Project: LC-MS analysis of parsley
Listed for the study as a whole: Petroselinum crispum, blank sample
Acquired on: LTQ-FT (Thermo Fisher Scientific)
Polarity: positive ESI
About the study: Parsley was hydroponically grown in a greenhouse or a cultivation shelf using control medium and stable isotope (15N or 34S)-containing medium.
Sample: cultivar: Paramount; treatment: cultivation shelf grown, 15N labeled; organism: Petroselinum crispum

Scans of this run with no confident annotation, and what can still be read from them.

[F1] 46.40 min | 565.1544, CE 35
271.067=999 = C8H15O10+, 403.204=31, 433.094=469
Call: Ion formula probably C26H29O14+. This scan alone may not settle the call. Estimated probability 0.88.
Ranked candidates: 26% Apiin, O=c1cc(-c2ccc(O)cc2)oc2cc(OC3OC(CO)C(O)C(O)C3OC3OCC(O)(CO)C3O)cc(O)c12 as [M+H]+ | 5% Pelargonidin 3-lathyroside, OCC1OC(Oc2cc3c(O)cc(O)cc3[o+]c2-c2ccc(O)cc2)C(OC2OCC(O)C(O)C2O)C(O)C1O as [M]+ | 3% O=c1cc(-c2ccc(OC3OC(CO)C(OC4OC(CO)C(O)C4O)C(O)C3O)cc2)oc2cc(O)cc(O)c12 as [M+H]+ | 66% other

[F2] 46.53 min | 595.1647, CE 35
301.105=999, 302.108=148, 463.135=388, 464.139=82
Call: Ion formula probably C27H31O15+. This scan alone may not settle the call.

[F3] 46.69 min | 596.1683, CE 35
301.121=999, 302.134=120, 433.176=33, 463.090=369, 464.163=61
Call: Ion formula probably C27H31O15+. What was isolated is the M+1 isotope of that ion.

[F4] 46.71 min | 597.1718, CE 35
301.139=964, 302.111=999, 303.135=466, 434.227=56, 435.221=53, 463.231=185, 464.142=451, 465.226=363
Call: Ion formula probably C27H31O15+. What was isolated is the M+2 isotope of that ion.

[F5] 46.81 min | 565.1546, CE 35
271.067=999 = C8H15O10+, 433.137=434
Call: Ion formula C26H29O14+; adduct and structure open. This scan alone may not settle the call. Estimated probability 0.94.
Ranked candidates: 22% Apiin, O=c1cc(-c2ccc(O)cc2)oc2cc(OC3OC(CO)C(O)C(O)C3OC3OCC(O)(CO)C3O)cc(O)c12 as [M+H]+ | 4% Pelargonidin 3-lathyroside, OCC1OC(Oc2cc3c(O)cc(O)cc3[o+]c2-c2ccc(O)cc2)C(OC2OCC(O)C(O)C2O)C(O)C1O as [M]+ | 74% other

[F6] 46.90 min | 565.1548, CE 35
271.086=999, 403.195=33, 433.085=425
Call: Ion formula probably C26H29O14+. This scan alone may not settle the call. Some main peaks are unassigned, so the spectrum may be mixed.

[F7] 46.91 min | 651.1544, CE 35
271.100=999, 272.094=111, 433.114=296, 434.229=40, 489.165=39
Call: Ion formula C29H31O17+; adduct and structure open. This scan alone may not settle the call.

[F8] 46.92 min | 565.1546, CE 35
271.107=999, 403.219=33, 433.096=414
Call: Ion formula probably C26H29O14+. This scan alone may not settle the call. Some main peaks are unassigned, so the spectrum may be mixed.

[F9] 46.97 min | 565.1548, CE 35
271.076=999 = C19H11O2+, 403.276=36, 433.090=459 = C24H17O8+
Call: Ion formula probably C26H29O14+. Estimated probability 0.75.
Ranked candidates for C26H28O14 [M+H]+: 9% CC(=O)OCC1OC(OC2=CC(=O)c3c(O)c(C)c(C)c(O)c3C2=O)C(OC(C)=O)C(OC(C)=O)C1OC(C)=O | 4% Schaftoside, O=c1cc(-c2ccc(O)cc2)oc2c(C3OCC(O)C(O)C3O)c(O)c(C3OC(CO)C(O)C(O)C3O)c(O)c12 | 87% other

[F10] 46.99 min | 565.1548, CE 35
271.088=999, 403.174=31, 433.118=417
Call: Ion formula C26H29O14+; adduct and structure open. This scan alone may not settle the call. Some main peaks are unassigned, so the spectrum may be mixed.

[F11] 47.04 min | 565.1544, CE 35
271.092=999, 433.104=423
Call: Ion formula probably C26H29O14+. This scan alone may not settle the call. Some main peaks are unassigned, so the spectrum may be mixed.

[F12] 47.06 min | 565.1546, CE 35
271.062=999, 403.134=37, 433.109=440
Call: Ion formula C26H29O14+; adduct and structure open. This scan alone may not settle the call.

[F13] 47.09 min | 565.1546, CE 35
271.098=999 = C16H15O4+, 403.184=37, 433.109=436
Call: Ion formula probably C26H29O14+. Estimated probability 0.78.

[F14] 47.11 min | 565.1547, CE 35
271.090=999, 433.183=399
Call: Ion formula probably C26H29O14+. This scan alone may not settle the call. Some main peaks are unassigned, so the spectrum may be mixed.

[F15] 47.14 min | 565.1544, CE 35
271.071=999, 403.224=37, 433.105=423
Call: Ion formula C26H29O14+; adduct and structure open. This scan alone may not settle the call. Some main peaks are unassigned, so the spectrum may be mixed.

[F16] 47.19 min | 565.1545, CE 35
271.066=999 = C8H15O10+, 403.220=34, 433.108=449
Call: Ion formula probably C26H29O14+. This scan alone may not settle the call. Estimated probability 0.81.
Ranked candidates for C26H28O14 [M+H]+: 13% CC(=O)OCC1OC(OC2=CC(=O)c3c(O)c(C)c(C)c(O)c3C2=O)C(OC(C)=O)C(OC(C)=O)C1OC(C)=O | 87% other

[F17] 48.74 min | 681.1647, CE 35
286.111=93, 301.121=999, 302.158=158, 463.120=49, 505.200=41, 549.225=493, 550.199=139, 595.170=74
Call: Ion formula probably C30H33O18+. This scan alone may not settle the call.

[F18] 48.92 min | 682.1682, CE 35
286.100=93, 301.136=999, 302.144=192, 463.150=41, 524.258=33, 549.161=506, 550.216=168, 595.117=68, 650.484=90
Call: Ion formula probably C30H33O18+. What was isolated is the M+1 isotope of that ion.

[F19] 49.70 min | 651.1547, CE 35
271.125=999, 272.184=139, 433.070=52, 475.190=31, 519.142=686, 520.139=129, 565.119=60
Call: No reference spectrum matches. Candidate ion formulas, none certain: C23H32N4O16P+ 0.09.

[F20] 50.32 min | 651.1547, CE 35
271.081=999 = C12H15O7+, 433.141=59, 475.255=44, 519.159=602, 565.182=49
Call: Ion formula C29H31O17+; adduct and structure open. This scan alone may not settle the call. Estimated probability 0.98.

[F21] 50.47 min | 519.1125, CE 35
271.081=999 = C12H15O7+, 433.120=35
Call: [M+H]+ of C24H22O13; a weak lead is Malonylgenistin, O=C(O)CC(=O)OCC1OC(Oc2cc(O)c3c(=O)c(-c4ccc(O)cc4)coc3c2)C(O)C(O)C1O or something close to it. This scan alone may not settle the call. Estimated probability 0.65.
Ranked candidates: 9% Malonylgenistin, O=C(O)CC(=O)OCC1OC(Oc2cc(O)c3c(=O)c(-c4ccc(O)cc4)coc3c2)C(O)C(O)C1O as [M+H]+ | 4% Pelargonidin 3-O-(6-O-malonyl-glucoside), O=C(O)CC(=O)OCC1OC(Oc2cc3c(O)cc(O)cc3[o+]c2-c2ccc(O)cc2)C(O)C(O)C1O as [M]+ | 87% other

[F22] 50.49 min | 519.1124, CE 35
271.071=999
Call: Ion formula probably C24H23O13+. This scan alone may not settle the call. Some main peaks are unassigned, so the spectrum may be mixed.

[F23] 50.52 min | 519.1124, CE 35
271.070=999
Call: Ion formula probably C24H23O13+. This scan alone may not settle the call. Some main peaks are unassigned, so the spectrum may be mixed.

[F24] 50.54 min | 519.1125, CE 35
271.076=999 = C19H11O2+
Call: Ion formula probably C24H23O13+. This scan alone may not settle the call. Estimated probability 0.88.
Ranked candidates: 14% Pelargonidin 3-O-(6-O-malonyl-glucoside), O=C(O)CC(=O)OCC1OC(Oc2cc3c(O)cc(O)cc3[o+]c2-c2ccc(O)cc2)C(O)C(O)C1O as [M]+ | 9% Malonylgenistin, O=C(O)CC(=O)OCC1OC(Oc2cc(O)c3c(=O)c(-c4ccc(O)cc4)coc3c2)C(O)C(O)C1O as [M+H]+ | 3% O=C(O)CC(=O)OCC1OC(Oc2cc(O)c3c(=O)cc(-c4ccc(O)cc4)oc3c2)C(O)C(O)C1O as [M+H]+ | 74% other

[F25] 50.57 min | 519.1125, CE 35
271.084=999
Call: Ion formula probably C24H23O13+. This scan alone may not settle the call. Some main peaks are unassigned, so the spectrum may be mixed.

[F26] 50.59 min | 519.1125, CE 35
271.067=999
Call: Ion formula probably C24H23O13+. This scan alone may not settle the call.

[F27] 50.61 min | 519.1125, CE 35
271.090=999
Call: Ion formula probably C24H23O13+. This scan alone may not settle the call. Some main peaks are unassigned, so the spectrum may be mixed.

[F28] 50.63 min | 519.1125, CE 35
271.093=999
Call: Ion formula probably C24H23O13+. This scan alone may not settle the call. Some main peaks are unassigned, so the spectrum may be mixed.

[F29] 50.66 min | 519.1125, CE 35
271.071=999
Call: Ion formula probably C24H23O13+. This scan alone may not settle the call. Some main peaks are unassigned, so the spectrum may be mixed.
